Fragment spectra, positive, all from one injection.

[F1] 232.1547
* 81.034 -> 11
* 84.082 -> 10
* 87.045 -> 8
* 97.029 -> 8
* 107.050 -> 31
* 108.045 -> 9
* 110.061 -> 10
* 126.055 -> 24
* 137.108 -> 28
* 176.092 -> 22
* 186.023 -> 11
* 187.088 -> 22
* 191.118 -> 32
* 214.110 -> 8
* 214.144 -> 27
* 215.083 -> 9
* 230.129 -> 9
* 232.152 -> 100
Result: Precursor loses H2O to 214.144, C4H8 to 176.092. By mass alone: 137.108 C8H13N2+, 87.045 C4H7O2+, 84.082 C5H10N+. Commonly read as 84.082 (lysine or pipecolate immonium), though other structures fit. Eluted at 73 s.

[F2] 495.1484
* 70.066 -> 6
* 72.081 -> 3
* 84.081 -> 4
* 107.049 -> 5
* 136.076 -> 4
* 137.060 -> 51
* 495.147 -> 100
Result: By mass alone: 136.076 C8H10NO+, 107.049 C7H7O+, 84.081 C5H10N+, 72.081 C4H10N+, 70.066 C4H8N+. Eluted at 73 s.

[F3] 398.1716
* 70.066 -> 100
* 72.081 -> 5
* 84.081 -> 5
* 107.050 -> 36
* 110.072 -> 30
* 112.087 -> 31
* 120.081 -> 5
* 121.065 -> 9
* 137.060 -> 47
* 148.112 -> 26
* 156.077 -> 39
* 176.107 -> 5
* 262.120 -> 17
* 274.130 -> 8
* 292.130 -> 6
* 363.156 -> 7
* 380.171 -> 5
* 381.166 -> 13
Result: Likely formula C21H23N3O5 ([M+H]+, ion C21H24N3O5+). A better scan would help confirm this. (p = 0.73). Eluted at 73 s.
Assigned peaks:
70.066 = C4H8N+
72.081 = C4H10N+
84.081 = C5H10N+
107.050 = C7H7O+
110.072 = C5H8N3+
112.087 = C5H10N3+
120.081 = C8H10N+
121.065 = C8H9O+
137.060 = C8H9O2+
148.112 = C10H14N+
156.077 = C6H10N3O2+
176.107 = C11H14NO+
262.120 = C13H16N3O3+
292.130 = C14H18N3O4+

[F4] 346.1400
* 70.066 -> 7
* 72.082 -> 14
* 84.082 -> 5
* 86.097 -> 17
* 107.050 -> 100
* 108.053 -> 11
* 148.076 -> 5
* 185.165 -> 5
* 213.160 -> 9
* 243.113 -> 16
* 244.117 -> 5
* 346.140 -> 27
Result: Candidate ion formulas, none certain: C17H20N3O5+ 0.53. If right, neutral C17H19N3O5, [M+H]+. Assuming C17H20N3O5+: main product ions: 243.113 C14H15N2O2+, 148.076 C9H10NO+, 107.050 C7H7O+, 86.097 C5H12N+, 84.082 C5H10N+, 72.082 C4H10N+, 70.066 C4H8N+. Eluted at 73 s.

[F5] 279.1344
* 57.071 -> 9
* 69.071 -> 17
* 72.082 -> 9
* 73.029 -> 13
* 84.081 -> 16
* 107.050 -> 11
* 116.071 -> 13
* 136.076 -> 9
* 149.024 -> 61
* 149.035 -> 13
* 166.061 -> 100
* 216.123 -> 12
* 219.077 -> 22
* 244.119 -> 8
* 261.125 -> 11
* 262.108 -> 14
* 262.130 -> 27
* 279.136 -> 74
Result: Tentative composition C14H19N2O4+. Class: Carboxylic acids and derivatives. A better scan would help confirm this. (p = 0.83). Eluted at 74 s.
Assigned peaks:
57.071 = C4H9+
69.071 = C5H9+
72.082 = C4H10N+
73.029 = C3H5O2+
84.081 = C5H10N+
107.050 = C7H7O+
116.071 = C5H10NO2+
136.076 = C8H10NO+
149.024 = C8H5O3+
149.035 = C7H5N2O2+
219.077 = C11H11N2O3+
261.125 = C14H17N2O3+
262.108 = C14H16NO4+
279.136 = C14H19N2O4+ (precursor)

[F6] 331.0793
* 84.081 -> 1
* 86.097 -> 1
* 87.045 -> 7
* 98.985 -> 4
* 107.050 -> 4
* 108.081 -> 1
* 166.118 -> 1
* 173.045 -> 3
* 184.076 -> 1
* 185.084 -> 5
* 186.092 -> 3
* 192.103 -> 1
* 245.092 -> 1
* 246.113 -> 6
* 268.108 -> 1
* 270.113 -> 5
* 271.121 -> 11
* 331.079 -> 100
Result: Tentative composition C15H16NaO7+. Another ion of the same compound would help confirm this. Eluted at 74 s.

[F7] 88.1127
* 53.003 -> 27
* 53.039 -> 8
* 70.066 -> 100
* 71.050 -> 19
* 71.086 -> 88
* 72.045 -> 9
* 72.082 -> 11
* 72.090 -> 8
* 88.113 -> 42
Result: Precursor loses NH3 to 71.086. By mass alone: 72.082 C4H10N+, 71.086 C5H11+. Eluted at 75 s.

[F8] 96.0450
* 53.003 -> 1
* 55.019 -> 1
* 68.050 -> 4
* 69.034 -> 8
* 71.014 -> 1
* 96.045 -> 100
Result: Precursor loses HCN to 69.034, CO to 68.050. Eluted at 75 s.

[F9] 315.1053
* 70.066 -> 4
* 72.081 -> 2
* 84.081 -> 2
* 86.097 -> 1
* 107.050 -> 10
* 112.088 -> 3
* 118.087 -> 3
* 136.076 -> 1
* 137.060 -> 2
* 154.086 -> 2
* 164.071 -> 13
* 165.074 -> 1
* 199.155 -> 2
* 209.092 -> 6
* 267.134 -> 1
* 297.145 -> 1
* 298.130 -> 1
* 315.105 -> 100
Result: By mass alone: 136.076 C8H10NO+, 118.087 C5H12NO2+, 112.088 C5H10N3+, 107.050 C7H7O+, 86.097 C5H12N+, 84.081 C5H10N+, 72.081 C4H10N+. Candidate ion formulas, none certain: C10H15N6O6+ 0.38. Eluted at 75 s.

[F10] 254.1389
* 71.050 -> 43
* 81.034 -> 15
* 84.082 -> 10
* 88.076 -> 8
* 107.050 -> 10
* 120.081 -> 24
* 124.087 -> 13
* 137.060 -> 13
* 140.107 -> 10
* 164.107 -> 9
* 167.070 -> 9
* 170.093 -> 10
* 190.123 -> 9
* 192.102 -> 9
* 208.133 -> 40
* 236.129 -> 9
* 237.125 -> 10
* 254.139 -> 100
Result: Likely formula C13H19NO4 ([M+H]+, ion C13H20NO4+). (p = 0.85). Eluted at 75 s.
Assigned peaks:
71.050 = C4H7O+
81.034 = C5H5O+
84.082 = C5H10N+
88.076 = C4H10NO+
107.050 = C7H7O+
120.081 = C8H10N+
137.060 = C8H9O2+
140.107 = C8H14NO+
164.107 = C10H14NO+
167.070 = C9H11O3+
190.123 = C12H16NO+
192.102 = C11H14NO2+
208.133 = C12H18NO2+
236.129 = C13H18NO3+
254.139 = C13H20NO4+ (precursor)

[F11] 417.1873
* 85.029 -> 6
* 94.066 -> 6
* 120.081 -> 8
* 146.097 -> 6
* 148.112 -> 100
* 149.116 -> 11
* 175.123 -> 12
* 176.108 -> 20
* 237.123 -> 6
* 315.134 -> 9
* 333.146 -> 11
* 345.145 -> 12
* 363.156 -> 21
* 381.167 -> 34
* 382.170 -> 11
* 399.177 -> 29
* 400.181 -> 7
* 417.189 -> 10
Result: Precursor loses H2O to 399.177, 2 H2O to 381.167, 3 H2O to 363.156. Candidate ion formulas, none certain: C18H29N2O9+ 0.83. If right, neutral C18H28N2O9, [M+H]+. Assuming C18H29N2O9+: main product ions: 399.177 C18H27N2O8+, 381.167 C18H25N2O7+, 363.156 C18H23N2O6+, 345.145 C18H21N2O5+, 333.146 C17H21N2O5+, 176.108 C11H14NO+, 175.123 C11H15N2+, 148.112 C10H14N+, 146.097 C10H12N+, 120.081 C8H10N+, 94.066 C6H8N+, 85.029 C4H5O2+. Eluted at 75 s.

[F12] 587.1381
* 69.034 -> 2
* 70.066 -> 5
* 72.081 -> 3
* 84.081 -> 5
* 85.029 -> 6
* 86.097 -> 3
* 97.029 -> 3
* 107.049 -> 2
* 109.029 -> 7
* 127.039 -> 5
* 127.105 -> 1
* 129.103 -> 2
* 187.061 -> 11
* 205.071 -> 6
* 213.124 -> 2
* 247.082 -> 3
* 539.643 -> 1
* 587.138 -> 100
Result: By mass alone: 129.103 C6H13N2O+, 109.029 C6H5O2+, 107.049 C7H7O+, 97.029 C5H5O2+, 86.097 C5H12N+, 85.029 C4H5O2+, 84.081 C5H10N+, 72.081 C4H10N+, 70.066 C4H8N+, 69.034 C4H5O+. Commonly read as 86.097 (leucine or isoleucine immonium), 84.081 (lysine or pipecolate immonium), 70.066 (proline immonium), though other structures fit. Eluted at 76 s.

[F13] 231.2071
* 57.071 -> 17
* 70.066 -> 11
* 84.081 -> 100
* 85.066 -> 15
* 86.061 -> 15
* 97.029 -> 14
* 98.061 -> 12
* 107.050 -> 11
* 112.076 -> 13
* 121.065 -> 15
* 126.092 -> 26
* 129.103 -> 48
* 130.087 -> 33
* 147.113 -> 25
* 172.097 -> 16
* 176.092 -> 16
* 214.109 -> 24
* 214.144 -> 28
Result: Tentative composition C12H27N2O2+. This spectrum alone may not be enough to confirm it. (p = 0.84). Eluted at 76 s.
Chance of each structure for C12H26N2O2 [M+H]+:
0.15 2-amino-6-(dipropylamino)hexanoic acid, CCCN(CCC)CCCCC(N)C(=O)O
0.14 2-amino-6-(hexylamino)hexanoic acid, CCCCCCNCCCCC(N)C(=O)O
0.71 none of these
Assigned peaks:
57.071 = C4H9+
70.066 = C4H8N+
84.081 = C5H10N+
85.066 = C5H9O+
86.061 = C4H8NO+
97.029 = C5H5O2+
98.061 = C5H8NO+
107.050 = C7H7O+
112.076 = C6H10NO+
121.065 = C8H9O+
126.092 = C7H12NO+
129.103 = C6H13N2O+
130.087 = C6H12NO2+
147.113 = C6H15N2O2+

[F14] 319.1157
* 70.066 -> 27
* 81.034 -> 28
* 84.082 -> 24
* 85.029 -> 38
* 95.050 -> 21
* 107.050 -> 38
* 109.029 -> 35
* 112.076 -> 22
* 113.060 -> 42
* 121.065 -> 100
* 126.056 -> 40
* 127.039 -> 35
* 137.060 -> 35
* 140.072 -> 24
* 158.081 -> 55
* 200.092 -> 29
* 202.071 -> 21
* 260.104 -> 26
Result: By mass alone: 140.072 C7H10NO2+, 137.060 C8H9O2+, 127.039 C6H7O3+, 126.056 C6H8NO2+, 121.065 C8H9O+, 113.060 C6H9O2+, 112.076 C6H10NO+, 109.029 C6H5O2+, 107.050 C7H7O+, 95.050 C6H7O+, 85.029 C4H5O2+, 84.082 C5H10N+, 81.034 C5H5O+. Commonly read as 84.082 (lysine or pipecolate immonium), though other structures fit. Eluted at 77 s.

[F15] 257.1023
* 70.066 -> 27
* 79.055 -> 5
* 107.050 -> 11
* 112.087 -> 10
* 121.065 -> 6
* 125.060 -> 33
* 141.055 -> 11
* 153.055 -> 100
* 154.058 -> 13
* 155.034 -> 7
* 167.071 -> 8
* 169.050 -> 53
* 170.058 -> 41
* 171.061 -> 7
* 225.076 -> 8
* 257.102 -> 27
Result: Precursor loses C5H8O4 to 125.060. By mass alone: 155.034 C7H7O4+, 153.055 C8H9O3+, 141.055 C7H9O3+, 125.060 C7H9O2+, 121.065 C8H9O+, 112.087 C5H10N3+, 107.050 C7H7O+, 70.066 C4H8N+. Commonly read as 70.066 (proline immonium), though other structures fit. Eluted at 77 s.

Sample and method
Source: Cyrtopodium glutiniferum
MS platform: Q Exactive Plus
Preparation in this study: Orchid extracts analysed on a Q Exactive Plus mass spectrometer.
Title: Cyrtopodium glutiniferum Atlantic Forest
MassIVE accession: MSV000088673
